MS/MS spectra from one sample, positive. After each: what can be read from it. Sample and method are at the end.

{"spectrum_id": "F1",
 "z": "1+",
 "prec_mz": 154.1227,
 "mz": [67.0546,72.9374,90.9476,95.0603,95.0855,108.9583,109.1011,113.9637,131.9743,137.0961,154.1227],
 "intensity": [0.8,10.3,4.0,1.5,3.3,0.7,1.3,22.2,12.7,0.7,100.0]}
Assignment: Ion formula C9H16NO+; adduct and structure open. Retention time: 2.2 min.

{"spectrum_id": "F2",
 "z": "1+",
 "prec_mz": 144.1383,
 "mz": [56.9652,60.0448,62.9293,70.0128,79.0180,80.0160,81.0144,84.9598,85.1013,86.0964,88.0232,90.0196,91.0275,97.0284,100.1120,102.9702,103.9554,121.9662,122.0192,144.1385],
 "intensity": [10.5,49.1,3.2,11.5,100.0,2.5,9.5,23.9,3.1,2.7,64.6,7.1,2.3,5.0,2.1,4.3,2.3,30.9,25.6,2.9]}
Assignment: Likely formula C8H17NO ([M+H]+, ion C8H18NO+). Some main peaks are unassigned, so the spectrum may be mixed. Retention time: 2.2 min.

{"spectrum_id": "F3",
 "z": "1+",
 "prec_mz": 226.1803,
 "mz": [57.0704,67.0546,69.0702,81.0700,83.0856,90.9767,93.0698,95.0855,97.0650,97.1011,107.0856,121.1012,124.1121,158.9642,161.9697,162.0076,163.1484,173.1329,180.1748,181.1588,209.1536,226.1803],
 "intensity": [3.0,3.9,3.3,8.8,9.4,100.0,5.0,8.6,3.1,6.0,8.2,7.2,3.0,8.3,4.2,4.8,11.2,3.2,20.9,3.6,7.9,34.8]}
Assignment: Tentative composition C13H24NO2+. Some main peaks are unassigned, so the spectrum may be mixed. Retention time: 2.2 min.

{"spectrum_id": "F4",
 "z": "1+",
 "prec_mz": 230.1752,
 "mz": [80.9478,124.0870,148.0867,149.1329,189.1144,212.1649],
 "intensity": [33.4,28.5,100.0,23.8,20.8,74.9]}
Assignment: Likely formula C12H23NO3 ([M+H]+, ion C12H24NO3+). Retention time: 2.2 min.

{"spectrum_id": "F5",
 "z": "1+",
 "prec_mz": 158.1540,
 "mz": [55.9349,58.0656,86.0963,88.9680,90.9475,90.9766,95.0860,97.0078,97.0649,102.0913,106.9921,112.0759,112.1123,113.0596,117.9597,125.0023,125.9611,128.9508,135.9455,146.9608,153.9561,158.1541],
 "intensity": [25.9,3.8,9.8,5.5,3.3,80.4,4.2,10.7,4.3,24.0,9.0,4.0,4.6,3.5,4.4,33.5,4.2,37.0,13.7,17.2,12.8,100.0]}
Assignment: Likely formula C9H19NO ([M+H]+, ion C9H20NO+). Some main peaks are unassigned, so the spectrum may be mixed. Retention time: 2.2 min.

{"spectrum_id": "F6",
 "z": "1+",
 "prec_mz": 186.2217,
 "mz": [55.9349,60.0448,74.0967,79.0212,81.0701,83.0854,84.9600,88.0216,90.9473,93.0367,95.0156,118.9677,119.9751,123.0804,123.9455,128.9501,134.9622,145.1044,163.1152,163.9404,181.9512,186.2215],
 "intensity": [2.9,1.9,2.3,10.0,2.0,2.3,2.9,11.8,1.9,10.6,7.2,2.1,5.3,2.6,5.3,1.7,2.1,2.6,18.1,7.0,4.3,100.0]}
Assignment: Tentative composition C12H28N+. Retention time: 2.2 min.

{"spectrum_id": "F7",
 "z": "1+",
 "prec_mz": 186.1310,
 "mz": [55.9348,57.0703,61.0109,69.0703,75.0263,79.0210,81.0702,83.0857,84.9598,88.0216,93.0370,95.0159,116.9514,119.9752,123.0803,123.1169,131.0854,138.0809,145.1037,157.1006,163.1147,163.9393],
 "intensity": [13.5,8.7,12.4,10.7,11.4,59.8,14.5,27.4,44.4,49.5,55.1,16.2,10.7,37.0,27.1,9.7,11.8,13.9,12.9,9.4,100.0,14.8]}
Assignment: Formula: undetermined. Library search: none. Retention time: 2.2 min.

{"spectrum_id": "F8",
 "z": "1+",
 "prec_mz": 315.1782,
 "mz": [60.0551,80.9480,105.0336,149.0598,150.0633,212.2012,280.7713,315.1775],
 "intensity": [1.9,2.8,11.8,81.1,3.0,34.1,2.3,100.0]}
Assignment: Tentative composition C19H24NO3+. The selected precursor is its M+1 isotope peak. Retention time: 2.2 min.

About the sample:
Instrument: Q Exactive
Run type: blank
Method: C18 RP UHPLC positive, Q Exactive
Data set: Neurogerm Core buffer-stored samples.
